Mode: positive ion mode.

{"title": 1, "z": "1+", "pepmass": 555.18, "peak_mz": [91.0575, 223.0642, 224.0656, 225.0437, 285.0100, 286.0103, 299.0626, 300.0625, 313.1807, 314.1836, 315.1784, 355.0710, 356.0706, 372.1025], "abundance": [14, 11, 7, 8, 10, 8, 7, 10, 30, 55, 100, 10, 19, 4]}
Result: Not annotated. Eluted at 11.2 min.

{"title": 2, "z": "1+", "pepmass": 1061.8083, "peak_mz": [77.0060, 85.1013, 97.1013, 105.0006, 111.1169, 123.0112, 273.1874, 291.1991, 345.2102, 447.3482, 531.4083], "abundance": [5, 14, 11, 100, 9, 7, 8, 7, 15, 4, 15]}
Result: Low-mass fragments fit 111.1169 C8H15+, 97.1013 C7H13+, 85.1013 C6H13+. Eluted at 11.2 min.

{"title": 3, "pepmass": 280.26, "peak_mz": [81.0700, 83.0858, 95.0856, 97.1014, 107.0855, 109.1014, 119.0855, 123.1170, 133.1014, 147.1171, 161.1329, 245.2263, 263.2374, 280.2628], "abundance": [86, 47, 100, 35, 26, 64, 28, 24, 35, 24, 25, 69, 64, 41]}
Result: No confident match or formula. Eluted at 11.3 min.

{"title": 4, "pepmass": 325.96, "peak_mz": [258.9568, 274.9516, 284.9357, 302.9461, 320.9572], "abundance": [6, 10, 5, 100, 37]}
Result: Reads as inorganic or metal-containing ion. Estimated probability 0.80. Eluted at 13.2 min.

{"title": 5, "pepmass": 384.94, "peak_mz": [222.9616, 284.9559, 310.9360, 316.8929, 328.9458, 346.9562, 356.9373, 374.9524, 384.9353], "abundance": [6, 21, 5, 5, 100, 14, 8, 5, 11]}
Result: Reads as inorganic or metal-containing ion. Estimated probability 0.80. Eluted at 14.2 min.

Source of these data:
Species named by the depositors: Pseudonitzschia
MS platform: Q-Exactive
Sample: setting: coastal seawater site; extract: unfiltered; material: coastal seawater dissolved organic matter
Title: Pseudonitzschia Metabolomes
Repository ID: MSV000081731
